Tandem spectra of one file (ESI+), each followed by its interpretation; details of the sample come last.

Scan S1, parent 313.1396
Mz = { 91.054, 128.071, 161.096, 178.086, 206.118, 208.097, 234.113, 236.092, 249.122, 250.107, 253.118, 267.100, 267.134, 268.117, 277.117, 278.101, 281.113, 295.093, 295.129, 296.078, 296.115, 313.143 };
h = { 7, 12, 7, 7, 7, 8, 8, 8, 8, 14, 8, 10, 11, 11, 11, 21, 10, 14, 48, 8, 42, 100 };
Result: Mass differences fit H2O to 295.129, CH4O to 281.113, CH2O2 to 267.134, CH2O2 + H2O to 249.122. Low-mass fragments fit 128.071 C6H10NO2+, 91.054 C7H7+. Retention time: 2.0 min.

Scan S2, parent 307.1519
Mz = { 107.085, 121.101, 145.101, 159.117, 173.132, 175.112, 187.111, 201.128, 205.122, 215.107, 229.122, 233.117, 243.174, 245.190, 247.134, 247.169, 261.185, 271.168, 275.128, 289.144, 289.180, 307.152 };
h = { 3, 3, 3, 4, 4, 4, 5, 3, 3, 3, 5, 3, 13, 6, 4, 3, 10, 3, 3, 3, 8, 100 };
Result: Tentative composition C15H24NaO5+. This spectrum alone may not be enough to confirm it. (p = 0.67). Retention time: 8.6 min.
Assigned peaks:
- 307.152: C15H24NaO5+ (precursor)
- 247.134: C15H19O3+ (H5NaO2 lost)
- 233.117: C14H17O3+ (CH7NaO2 lost)
- 229.122: C15H17O2+ (H7NaO3 lost)
- 215.107: C14H15O2+ (CH9NaO3 lost)
- 205.122: C13H17O2+
- 201.128: C14H17O+
- 187.111: C13H15O+
- 175.112: C12H15O+
- 173.132: C13H17+
- 159.117: C12H15+
- 145.101: C11H13+
- 121.101: C9H13+
- 107.085: C8H11+

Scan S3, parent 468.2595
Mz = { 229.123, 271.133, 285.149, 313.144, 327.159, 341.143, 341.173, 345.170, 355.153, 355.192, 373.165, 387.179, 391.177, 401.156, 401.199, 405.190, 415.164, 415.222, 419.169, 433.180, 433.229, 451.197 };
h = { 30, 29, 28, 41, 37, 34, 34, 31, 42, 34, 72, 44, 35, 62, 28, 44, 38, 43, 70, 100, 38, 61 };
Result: The ion is C24H38NO8+. Retention time: 7.5 min.

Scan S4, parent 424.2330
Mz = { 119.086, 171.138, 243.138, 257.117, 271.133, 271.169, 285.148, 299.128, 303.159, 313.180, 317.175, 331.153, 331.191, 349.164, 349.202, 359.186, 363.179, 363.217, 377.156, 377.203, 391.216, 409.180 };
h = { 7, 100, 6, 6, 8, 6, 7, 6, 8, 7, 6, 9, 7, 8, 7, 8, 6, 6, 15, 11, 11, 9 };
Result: Tentative composition C22H34NO7+. (p = 0.89). Retention time: 9.0 min.
Assigned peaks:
- 363.217: C21H31O5+ (CH3NO2 lost)
- 359.186: C21H27O5+ (CH7NO2 lost)
- 349.202: C20H29O5+ (C2H5NO2 lost)
- 331.191: C20H27O4+ (C2H7NO3 lost)
- 331.153: C19H23O5+ (C3H11NO2 lost)
- 317.175: C19H25O4+
- 313.180: C20H25O3+
- 303.159: C18H23O4+
- 271.169: C18H23O2+
- 243.138: C16H19O2+
- 171.138: C10H19O2+
- 119.086: C9H11+

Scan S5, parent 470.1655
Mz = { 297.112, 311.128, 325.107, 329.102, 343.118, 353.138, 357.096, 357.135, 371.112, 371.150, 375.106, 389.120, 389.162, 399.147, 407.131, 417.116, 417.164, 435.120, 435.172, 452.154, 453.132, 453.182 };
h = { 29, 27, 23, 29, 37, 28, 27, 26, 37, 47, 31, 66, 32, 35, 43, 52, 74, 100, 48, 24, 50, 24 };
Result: Tentative composition C21H28NO11+. Retention time: 3.8 min.

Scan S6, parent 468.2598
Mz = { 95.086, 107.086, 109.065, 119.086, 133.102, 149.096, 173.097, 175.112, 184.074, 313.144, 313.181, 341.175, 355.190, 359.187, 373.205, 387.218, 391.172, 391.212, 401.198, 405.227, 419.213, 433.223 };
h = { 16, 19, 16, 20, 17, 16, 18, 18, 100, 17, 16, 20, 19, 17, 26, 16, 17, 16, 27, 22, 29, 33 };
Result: Mass differences fit H2O + NH3 to 433.223. Low-mass fragments fit 149.096 C10H13O+, 133.102 C10H13+, 119.086 C9H11+, 109.065 C7H9O+, 107.086 C8H11+, 95.086 C7H11+. Retention time: 9.3 min.

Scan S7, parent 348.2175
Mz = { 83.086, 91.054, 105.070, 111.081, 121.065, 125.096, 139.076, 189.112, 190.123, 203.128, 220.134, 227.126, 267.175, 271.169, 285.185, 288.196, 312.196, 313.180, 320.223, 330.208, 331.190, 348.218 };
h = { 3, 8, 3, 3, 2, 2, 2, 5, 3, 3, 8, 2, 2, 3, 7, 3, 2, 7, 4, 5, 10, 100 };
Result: The ion is C20H30NO4+. (p = 1.00). Retention time: 9.5 min.
Assigned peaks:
- 348.218: C20H30NO4+ (precursor)
- 320.223: C19H30NO3+ (CO lost)
- 313.180: C20H25O3+ (H2O + NH3 lost)
- 312.196: C20H26NO2+ (2 H2O lost)
- 288.196: C18H26NO2+ (C2H4O2 lost)
- 285.185: C19H25O2+ (CH5NO2 lost)
- 271.169: C18H23O2+ (C2H7NO2 lost)
- 267.175: C19H23O+ (CH7NO3 lost)
- 220.134: C13H18NO2+
- 203.128: C10H19O4+
- 190.123: C12H16NO+
- 189.112: C9H17O4+
- 139.076: C8H11O2+
- 125.096: C8H13O+
- 121.065: C8H9O+
- 111.081: C7H11O+
- 105.070: C8H9+
- 91.054: C7H7+
- 83.086: C6H11+

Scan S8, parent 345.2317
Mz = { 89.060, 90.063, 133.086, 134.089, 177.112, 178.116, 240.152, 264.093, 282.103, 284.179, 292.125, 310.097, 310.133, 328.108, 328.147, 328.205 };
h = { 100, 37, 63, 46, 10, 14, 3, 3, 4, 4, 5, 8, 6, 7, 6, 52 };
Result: Likely heptaethylene glycol, OCCOCCOCCOCCOCCOCCOCCO (C14H30O8, [M+NH4]+). The selected precursor is its M+1 isotope peak. (p = 0.89). Retention time: 3.0 min.

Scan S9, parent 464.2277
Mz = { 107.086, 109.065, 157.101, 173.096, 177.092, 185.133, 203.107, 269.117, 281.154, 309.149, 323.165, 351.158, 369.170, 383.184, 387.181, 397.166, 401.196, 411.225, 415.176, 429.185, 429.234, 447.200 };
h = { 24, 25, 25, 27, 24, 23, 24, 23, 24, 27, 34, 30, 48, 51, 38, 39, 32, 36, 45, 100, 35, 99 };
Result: The ion is C24H34NO8+. (p = 0.98). Retention time: 7.8 min.
Assigned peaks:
- 447.200: C24H31O8+ (NH3 lost)
- 415.176: C23H27O7+ (CH7NO lost)
- 411.225: C21H33NO7+•
- 401.196: C23H29O6+ (CH5NO2 lost)
- 387.181: C22H27O6+ (C2H7NO2 lost)
- 383.184: C23H27O5+ (CH7NO3 lost)
- 369.170: C22H25O5+ (C2H9NO3 lost)
- 323.165: C21H23O3+
- 281.154: C19H21O2+
- 269.117: C17H17O3+
- 203.107: C13H15O2+
- 185.133: C14H17+
- 177.092: C11H13O2+
- 173.096: C12H13O+
- 157.101: C12H13+
- 109.065: C7H9O+
- 107.086: C8H11+

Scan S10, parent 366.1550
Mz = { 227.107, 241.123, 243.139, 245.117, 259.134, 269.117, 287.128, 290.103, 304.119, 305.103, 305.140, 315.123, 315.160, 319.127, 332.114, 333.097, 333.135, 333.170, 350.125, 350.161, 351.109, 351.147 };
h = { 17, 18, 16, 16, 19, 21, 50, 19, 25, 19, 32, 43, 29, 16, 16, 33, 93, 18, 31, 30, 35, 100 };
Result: Tentative composition C18H24NO7+. Retention time: 3.9 min.

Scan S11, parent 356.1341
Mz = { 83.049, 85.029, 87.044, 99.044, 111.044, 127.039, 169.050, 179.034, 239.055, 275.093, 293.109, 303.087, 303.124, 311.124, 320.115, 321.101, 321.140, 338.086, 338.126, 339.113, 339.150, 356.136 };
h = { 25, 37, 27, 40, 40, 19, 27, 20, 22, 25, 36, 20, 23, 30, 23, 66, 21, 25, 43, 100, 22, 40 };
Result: The ion is C16H22NO8+. (p = 0.98). Retention time: 2.2 min.
Assigned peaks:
- 356.136: C16H22NO8+ (precursor)
- 303.087: C16H15O6+ (2 H2O + NH3 lost)
- 275.093: C15H15O5+ (CH7NO3 lost)
- 239.055: C11H11O6+
- 179.034: C9H7O4+
- 169.050: C8H9O4+
- 127.039: C6H7O3+
- 111.044: C6H7O2+
- 99.044: C5H7O2+
- 87.044: C4H7O2+
- 85.029: C4H5O2+
- 83.049: C5H7O+

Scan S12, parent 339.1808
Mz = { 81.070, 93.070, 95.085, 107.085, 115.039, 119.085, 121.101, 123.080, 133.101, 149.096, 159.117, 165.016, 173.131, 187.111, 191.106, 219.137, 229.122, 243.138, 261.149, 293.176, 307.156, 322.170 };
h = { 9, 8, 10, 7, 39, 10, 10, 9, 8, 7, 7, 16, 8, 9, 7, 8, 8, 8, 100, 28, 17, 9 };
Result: Tentative composition C18H27O6+. (p = 0.87). Retention time: 9.4 min.
Assigned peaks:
- 293.176: C17H25O4+ (CH2O2 lost)
- 261.149: C16H21O3+ (C2H6O3 lost)
- 243.138: C16H19O2+ (C2H8O4 lost)
- 229.122: C15H17O2+
- 219.137: C14H19O2+
- 159.117: C12H15+
- 149.096: C10H13O+
- 133.101: C10H13+
- 123.080: C8H11O+
- 121.101: C9H13+
- 119.085: C9H11+
- 115.039: C5H7O3+
- 107.085: C8H11+
- 95.085: C7H11+
- 93.070: C7H9+
- 81.070: C6H9+

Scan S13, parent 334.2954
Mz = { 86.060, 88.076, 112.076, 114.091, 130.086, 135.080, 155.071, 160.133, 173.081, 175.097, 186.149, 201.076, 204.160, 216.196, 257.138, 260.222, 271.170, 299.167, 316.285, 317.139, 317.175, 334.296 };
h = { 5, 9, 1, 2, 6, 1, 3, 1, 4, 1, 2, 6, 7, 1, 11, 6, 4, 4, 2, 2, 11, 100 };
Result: Tentative composition C18H40NO4+. Retention time: 8.1 min.

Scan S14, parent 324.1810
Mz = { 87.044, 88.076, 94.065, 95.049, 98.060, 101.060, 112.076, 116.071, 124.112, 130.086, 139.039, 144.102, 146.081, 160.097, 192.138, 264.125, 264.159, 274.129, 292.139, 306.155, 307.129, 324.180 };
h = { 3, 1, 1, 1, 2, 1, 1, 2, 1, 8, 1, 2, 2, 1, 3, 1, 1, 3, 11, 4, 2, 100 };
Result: Tentative composition C17H26NO5+. Another ion of the same compound would help confirm this. (p = 0.69). Retention time: 0.7 min.
Assigned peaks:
- 324.180: C17H26NO5+ (precursor)
- 264.159: C15H22NO3+ (C2H4O2 lost)
- 192.138: C12H18NO+
- 160.097: C7H14NO3+
- 146.081: C6H12NO3+
- 144.102: C7H14NO2+
- 139.039: C7H7O3+
- 130.086: C6H12NO2+
- 124.112: C8H14N+
- 116.071: C5H10NO2+
- 112.076: C6H10NO+
- 101.060: C5H9O2+
- 98.060: C5H8NO+
- 95.049: C6H7O+
- 94.065: C6H8N+
- 88.076: C4H10NO+
- 87.044: C4H7O2+

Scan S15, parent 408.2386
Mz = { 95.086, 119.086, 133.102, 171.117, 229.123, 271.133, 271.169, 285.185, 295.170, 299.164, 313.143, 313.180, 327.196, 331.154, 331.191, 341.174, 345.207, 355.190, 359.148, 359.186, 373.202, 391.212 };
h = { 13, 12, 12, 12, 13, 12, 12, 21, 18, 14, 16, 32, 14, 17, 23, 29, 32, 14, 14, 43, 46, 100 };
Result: Tentatively COc1c(C(C)C)c(O)c(O)c2c1C(OC)C1OC(=O)C23CCCC(C)(C)C13 or a related isomer (C22H30O6, [M+NH4]+). (p = 0.52). Retention time: 9.5 min.
Assigned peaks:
- 391.212: C22H31O6+ (NH3 lost)
- 373.202: C22H29O5+ (H2O + NH3 lost)
- 359.186: C21H27O5+ (CH7NO lost)
- 355.190: C22H27O4+ (2 H2O + NH3 lost)
- 345.207: C21H29O4+ (CH5NO2 lost)
- 341.174: C21H25O4+ (CH9NO2 lost)
- 331.191: C20H27O4+ (C2H7NO2 lost)
- 331.154: C19H23O5+ (C3H11NO lost)
- 327.196: C21H27O3+ (CH7NO3 lost)
- 313.180: C20H25O3+ (C2H9NO3 lost)
- 313.143: C19H21O4+ (C3H13NO2 lost)
- 299.164: C19H23O3+
- 295.170: C20H23O2+
- 285.185: C19H25O2+
- 271.169: C18H23O2+
- 229.123: C15H17O2+
- 171.117: C13H15+
- 133.102: C10H13+
- 119.086: C9H11+
- 95.086: C7H11+

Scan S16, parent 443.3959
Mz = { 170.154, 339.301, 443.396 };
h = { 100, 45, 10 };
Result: Low-mass fragments fit 170.154 C10H20NO+. Tentative formulas, best first: C24H51N4O3+ (score 0.23, explains 67%). Retention time: 7.1 min.

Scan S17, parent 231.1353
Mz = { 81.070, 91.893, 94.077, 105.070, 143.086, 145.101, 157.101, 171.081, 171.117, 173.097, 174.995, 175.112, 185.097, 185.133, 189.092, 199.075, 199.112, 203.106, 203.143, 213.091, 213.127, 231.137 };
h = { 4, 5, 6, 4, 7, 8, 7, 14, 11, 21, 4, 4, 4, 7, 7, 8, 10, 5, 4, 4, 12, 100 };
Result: Low-mass fragments fit 157.101 C12H13+, 105.070 C8H9+, 81.070 C6H9+. Retention time: 9.6 min.

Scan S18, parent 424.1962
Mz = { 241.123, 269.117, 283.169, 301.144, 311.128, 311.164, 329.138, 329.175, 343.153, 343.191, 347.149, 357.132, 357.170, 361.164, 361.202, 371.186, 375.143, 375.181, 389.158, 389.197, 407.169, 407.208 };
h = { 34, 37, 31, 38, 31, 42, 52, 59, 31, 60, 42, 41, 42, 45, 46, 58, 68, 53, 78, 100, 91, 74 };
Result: Likely formula C21H26O8 ([M+NH4]+, ion C21H30NO8+). (p = 0.89). Retention time: 7.6 min.
Assigned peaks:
- 375.143: C20H23O7+ (CH7NO lost)
- 347.149: C19H23O6+ (C2H7NO2 lost)
- 343.153: C20H23O5+ (CH7NO3 lost)
- 329.175: C20H25O4+ (CH5NO4 lost)
- 329.138: C19H21O5+ (C2H9NO3 lost)
- 311.164: C20H23O3+
- 311.128: C19H19O4+
- 301.144: C18H21O4+
- 283.169: C19H23O2+
- 241.123: C16H17O2+

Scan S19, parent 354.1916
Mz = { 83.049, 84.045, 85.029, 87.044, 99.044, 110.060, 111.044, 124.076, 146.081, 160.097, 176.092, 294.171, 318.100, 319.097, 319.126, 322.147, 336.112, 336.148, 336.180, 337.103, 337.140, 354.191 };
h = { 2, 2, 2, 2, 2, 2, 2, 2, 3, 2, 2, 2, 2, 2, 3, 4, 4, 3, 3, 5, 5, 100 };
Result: Mass differences fit H2O to 336.180, C2H4O2 to 294.171. Low-mass fragments fit 160.097 C7H14NO3+, 146.081 C6H12NO3+, 124.076 C7H10NO+, 111.044 C6H7O2+, 110.060 C6H8NO+, 99.044 C5H7O2+, 87.044 C4H7O2+, 85.029 C4H5O2+, 84.045 C4H6NO+, 83.049 C5H7O+. Retention time: 0.7 min.

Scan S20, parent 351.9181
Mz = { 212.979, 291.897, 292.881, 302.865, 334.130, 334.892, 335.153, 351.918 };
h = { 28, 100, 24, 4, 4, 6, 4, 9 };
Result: Tentatively COC(=O)C(N)Cc1cc(Br)c(O)c(Br)c1 or a related isomer (C10H11Br2NO3, [M+H]+). (p = 0.51). Retention time: 3.9 min.
Ranked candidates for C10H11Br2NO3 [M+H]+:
- COC(=O)C(N)Cc1cc(Br)c(O)c(Br)c1 (41%)
- not listed (59%)
Assigned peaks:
- 351.918: C10H12Br2NO3+ (precursor)
- 334.892: C10H9Br2O3+ (NH3 lost)
- 302.865: C9H5Br2O2+ (CH7NO lost)
- 292.881: C8H7Br2O2+ (C2H5NO lost)
- 291.897: C8H8Br2NO+ (C2H4O2 lost)
- 212.979: C8H8BrNO+•

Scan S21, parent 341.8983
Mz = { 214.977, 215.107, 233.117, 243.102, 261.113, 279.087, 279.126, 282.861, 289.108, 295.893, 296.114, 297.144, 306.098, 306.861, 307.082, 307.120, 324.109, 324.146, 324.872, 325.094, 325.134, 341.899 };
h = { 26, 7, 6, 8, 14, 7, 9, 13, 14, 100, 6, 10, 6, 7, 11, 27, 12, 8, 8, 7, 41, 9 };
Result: Mass differences fit CH2O2 to 295.893. Retention time: 2.9 min.

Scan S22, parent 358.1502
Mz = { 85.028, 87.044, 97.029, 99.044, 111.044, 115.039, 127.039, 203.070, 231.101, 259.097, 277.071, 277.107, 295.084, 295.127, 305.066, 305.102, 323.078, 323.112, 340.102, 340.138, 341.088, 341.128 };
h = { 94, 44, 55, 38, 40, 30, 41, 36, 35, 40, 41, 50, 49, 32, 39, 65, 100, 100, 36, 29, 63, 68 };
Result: The ion is C16H24NO8+. (p = 0.96). Retention time: 0.8 min.
Assigned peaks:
- 305.102: C16H17O6+ (2 H2O + NH3 lost)
- 277.107: C15H17O5+ (CH7NO3 lost)
- 277.071: C14H13O6+ (C2H11NO2 lost)
- 259.097: C15H15O4+ (CH9NO4 lost)
- 231.101: C14H15O3+
- 127.039: C6H7O3+
- 115.039: C5H7O3+
- 111.044: C6H7O2+
- 99.044: C5H7O2+
- 97.029: C5H5O2+
- 87.044: C4H7O2+
- 85.028: C4H5O2+

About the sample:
Source given for the study: Ocean Environmental Samples
Acquired on: Q Exactive
Method: Q Exactive LC-MS
Study: 220420 PlumesBlooms EnvMetabOrbi
